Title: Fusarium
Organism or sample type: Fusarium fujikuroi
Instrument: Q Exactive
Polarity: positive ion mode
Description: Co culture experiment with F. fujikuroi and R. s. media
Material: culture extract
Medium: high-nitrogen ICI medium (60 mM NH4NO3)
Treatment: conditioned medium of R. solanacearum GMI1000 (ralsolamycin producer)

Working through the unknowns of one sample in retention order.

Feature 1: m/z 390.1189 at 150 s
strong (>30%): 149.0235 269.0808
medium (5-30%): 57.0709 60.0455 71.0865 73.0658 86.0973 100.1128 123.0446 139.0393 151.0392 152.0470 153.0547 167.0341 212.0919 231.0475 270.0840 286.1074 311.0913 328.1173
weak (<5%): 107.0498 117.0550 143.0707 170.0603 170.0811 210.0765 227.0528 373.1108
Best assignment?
Tentative formulas, best first: C19H20NO8+ 0.68. Assuming C19H20NO8+: assigned ions: 311.0913 C18H15O5+, 286.1074 C16H16NO4+, 269.0808 C16H13O4+, 212.0919 C10H14NO4+, 210.0765 C10H12NO4+, 170.0811 C8H12NO3+, 167.0341 C8H7O4+, 153.0547 C8H9O3+, 151.0392 C8H7O3+, 149.0235 C8H5O3+, 139.0393 C7H7O3+, 123.0446 C7H7O2+, 107.0498 C7H7O+, 86.0973 C5H12N+, 73.0658 C4H9O+, 71.0865 C5H11+, 60.0455 C2H6NO+, 57.0709 C4H9+. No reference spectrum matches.

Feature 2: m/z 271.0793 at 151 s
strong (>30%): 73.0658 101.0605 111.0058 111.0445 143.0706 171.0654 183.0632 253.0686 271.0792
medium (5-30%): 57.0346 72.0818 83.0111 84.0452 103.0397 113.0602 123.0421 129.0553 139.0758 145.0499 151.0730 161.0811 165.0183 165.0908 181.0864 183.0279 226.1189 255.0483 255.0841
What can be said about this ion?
Low-mass fragments fit 129.0553 C6H9O3+, 113.0602 C6H9O2+, 111.0445 C6H7O2+, 103.0397 C4H7O3+, 101.0605 C5H9O2+, 84.0452 C4H6NO+. Formula: undetermined. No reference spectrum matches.

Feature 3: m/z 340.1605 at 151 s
strong (>30%): 117.0551 [C5H9O3+] 143.0707 145.0499 [C6H9O4+] 187.0605 [C8H11O5+]
medium (5-30%): 57.0346 [C3H5O+] 70.0661 [C4H8N+] 73.0658 [C4H9O+] 79.0222 81.0344 [C5H5O+] 99.0448 [C5H7O2+] 101.0606 [C5H9O2+] 115.0759 [C6H11O2+] 121.0653 [C8H9O+] 127.0397 [C6H7O3+] 159.0653 [C7H11O4+] 173.0450 [C7H9O5+] 189.0763 [C8H13O5+] 197.0291 [C5H9O8+] 215.0557 222.0759 [C11H12NO4+] 224.0893 233.0654 245.0923 287.0761 287.1128 [C13H19O7+] 289.0924 294.0757 305.1230 [C13H21O8+]
Best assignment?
Ion formula probably C13H26NO9+. Another ion of the same compound would help confirm this. Confidence 0.71.

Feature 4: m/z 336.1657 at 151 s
strong (>30%): 117.0552 [C5H9O3+] 143.0707 145.0498 [C6H9O4+] 176.9700 178.9466 187.0605 [C8H11O5+] 230.9806 231.0164
medium (5-30%): 57.0346 [C3H5O+] 73.0659 [C4H9O+] 79.0222 101.0604 [C5H9O2+] 114.0555 115.0759 [C6H11O2+] 129.0553 [C6H9O3+] 142.0864 146.0275 150.9513 159.0656 [C7H11O4+] 168.9977 [C3H5O8+] 196.9572 202.1076 [C9H16NO4+] 215.0553 224.0371 237.1213 238.0682 258.9752 276.1440 [C12H22NO6+]
Best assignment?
Ion formula probably C14H26NO8+. Confidence 0.65.

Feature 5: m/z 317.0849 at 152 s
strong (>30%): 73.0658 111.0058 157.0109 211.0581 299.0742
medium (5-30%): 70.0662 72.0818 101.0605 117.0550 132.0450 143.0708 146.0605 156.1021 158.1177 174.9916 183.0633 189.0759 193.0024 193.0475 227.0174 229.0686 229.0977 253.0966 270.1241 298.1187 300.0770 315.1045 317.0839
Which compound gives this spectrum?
Low-mass fragments fit 117.0550 C5H9O3+, 101.0605 C5H9O2+. Formula: undetermined. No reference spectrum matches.

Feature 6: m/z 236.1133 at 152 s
strong (>30%): 73.0658 [C4H9O+] 108.0813 113.0602 [C6H9O2+] 122.0605 139.0869 151.0868 193.1339 201.0760 [C9H13O5+]
medium (5-30%): 79.0222 85.0656 [C5H9O+] 88.0765 94.0659 96.0815 101.0240 [C4H5O3+] 101.0605 [C5H9O2+] 114.0632 123.0921 129.0551 [C6H9O3+] 131.0706 [C6H11O3+] 134.0604 143.0706 158.0603 181.1343 185.0058 197.1287 202.0796 218.1188 221.1287
What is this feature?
The ion is C9H18NO6+. Confidence 0.99.

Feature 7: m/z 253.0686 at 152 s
strong (>30%): 101.0605 [C5H9O2+] 143.0707
medium (5-30%): 73.0658 [C4H9O+] 110.0606 111.0446 [C6H7O2+] 117.0551 [C5H9O3+] 121.0288 [C7H5O2+] 123.0557 129.0551 [C6H9O3+] 136.0763 144.0740 151.0730 [C7H12NaO2+] 153.0548 [C8H9O3+] 170.0816 182.0453 183.0270 [C6H8NaO5+] 195.0650 [C10H11O4+] 201.0760 [C9H13O5+] 206.0815 212.0919 235.1073 236.0903 253.0686 [precursor]
weak (<5%): 113.9642 124.0400 152.9519 167.0332 226.0966
What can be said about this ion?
Ion formula probably C10H14NaO6+. Another ion of the same compound would help confirm this. Confidence 0.85.

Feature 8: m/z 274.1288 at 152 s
strong (>30%): 57.0346 [C3H5O+] 71.0502 [C4H7O+] 73.0658 [C4H9O+] 85.0292 [C4H5O2+] 86.0608 [C4H8NO+] 101.0605 [C5H9O2+] 103.0397 [C4H7O3+] 111.0446 [C6H7O2+] 113.0602 [C6H9O2+] 117.0550 [C5H9O3+] 127.0759 [C7H11O2+] 128.1076 [C7H14NO+] 129.0551 [C6H9O3+] 141.0914 [C8H13O2+] 143.0706 145.0498 [C6H9O4+] 155.0705 [C8H11O3+] 165.0184 171.0654 [C8H11O4+] 183.0270 186.0764 [C8H12NO4+] 197.1288 255.0478 255.0837
medium (5-30%): 86.0972 [C5H12N+] 88.0765 [C4H10NO+] 115.0376 131.0342 [C5H7O4+]
Identity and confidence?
Ion formula probably C12H20NO6+. Another ion of the same compound would help confirm this. Confidence 0.70.

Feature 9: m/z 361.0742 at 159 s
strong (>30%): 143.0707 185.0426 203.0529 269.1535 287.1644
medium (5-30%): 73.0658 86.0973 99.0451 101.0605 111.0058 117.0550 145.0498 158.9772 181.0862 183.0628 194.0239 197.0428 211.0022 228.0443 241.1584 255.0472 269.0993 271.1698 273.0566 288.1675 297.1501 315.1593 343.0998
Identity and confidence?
Losses from the precursor: C6H8O6 to 185.0426. Low-mass fragments fit 117.0550 C5H9O3+, 101.0605 C5H9O2+, 99.0451 C5H7O2+, 86.0973 C5H12N+. Formula: undetermined. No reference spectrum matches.

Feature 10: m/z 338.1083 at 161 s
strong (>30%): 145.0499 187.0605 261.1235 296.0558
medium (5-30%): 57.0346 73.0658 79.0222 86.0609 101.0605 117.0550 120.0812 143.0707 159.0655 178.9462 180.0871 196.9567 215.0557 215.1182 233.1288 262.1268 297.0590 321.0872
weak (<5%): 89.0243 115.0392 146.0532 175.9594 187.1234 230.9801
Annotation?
Ion formula probably C12H20NO10+. Another ion of the same compound would help confirm this. Much of the strong signal is not assigned to this ion.

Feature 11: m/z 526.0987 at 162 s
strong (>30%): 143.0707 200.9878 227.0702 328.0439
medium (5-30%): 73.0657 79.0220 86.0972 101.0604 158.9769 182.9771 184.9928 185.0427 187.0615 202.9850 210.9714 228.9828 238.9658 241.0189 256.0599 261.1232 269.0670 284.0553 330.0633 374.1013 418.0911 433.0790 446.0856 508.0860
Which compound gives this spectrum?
Low-mass fragments fit 101.0604 C5H9O2+, 86.0972 C5H12N+, 73.0657 C4H9O+. Formula: undetermined. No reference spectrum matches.

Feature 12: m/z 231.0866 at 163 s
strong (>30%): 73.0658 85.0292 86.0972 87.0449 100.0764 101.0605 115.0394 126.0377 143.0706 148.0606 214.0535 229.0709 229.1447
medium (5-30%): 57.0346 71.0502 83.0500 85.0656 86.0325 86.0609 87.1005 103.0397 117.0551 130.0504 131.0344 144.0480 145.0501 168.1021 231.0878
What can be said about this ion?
Losses from the precursor: C6H10O4 to 85.0292. Low-mass fragments fit 131.0344 C5H7O4+, 117.0551 C5H9O3+, 115.0394 C5H7O3+, 103.0397 C4H7O3+, 101.0605 C5H9O2+, 100.0764 C5H10NO+, 87.0449 C4H7O2+, 86.0609 C4H8NO+, 85.0656 C5H9O+, 85.0292 C4H5O2+, 83.0500 C5H7O+. Formula: undetermined. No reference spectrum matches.

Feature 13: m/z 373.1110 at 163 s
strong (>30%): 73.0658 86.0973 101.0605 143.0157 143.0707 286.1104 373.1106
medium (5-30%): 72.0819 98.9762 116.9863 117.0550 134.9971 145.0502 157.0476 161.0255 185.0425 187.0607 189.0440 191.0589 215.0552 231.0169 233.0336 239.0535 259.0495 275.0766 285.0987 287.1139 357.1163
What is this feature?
Low-mass fragments fit 145.0502 C6H9O4+, 117.0550 C5H9O3+, 101.0605 C5H9O2+, 86.0973 C5H12N+. Formula: undetermined. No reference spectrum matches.

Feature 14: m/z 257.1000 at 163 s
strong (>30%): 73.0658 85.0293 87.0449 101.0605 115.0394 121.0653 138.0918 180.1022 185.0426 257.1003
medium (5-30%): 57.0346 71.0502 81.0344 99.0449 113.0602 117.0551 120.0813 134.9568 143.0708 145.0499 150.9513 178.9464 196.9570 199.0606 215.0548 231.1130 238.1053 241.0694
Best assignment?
Losses from the precursor: C3H6 to 215.0548. Low-mass fragments fit 138.0918 C8H12NO+, 121.0653 C8H9O+, 120.0813 C8H10N+, 117.0551 C5H9O3+, 115.0394 C5H7O3+, 113.0602 C6H9O2+, 101.0605 C5H9O2+, 99.0449 C5H7O2+, 87.0449 C4H7O2+, 85.0293 C4H5O2+, 81.0344 C5H5O+. Formula: undetermined. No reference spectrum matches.

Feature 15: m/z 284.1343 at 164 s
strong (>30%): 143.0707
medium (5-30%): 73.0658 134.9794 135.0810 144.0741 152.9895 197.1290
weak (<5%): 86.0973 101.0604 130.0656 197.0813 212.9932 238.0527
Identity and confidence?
Tentative formulas, best first: C10H22NO8+ 0.12. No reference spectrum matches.
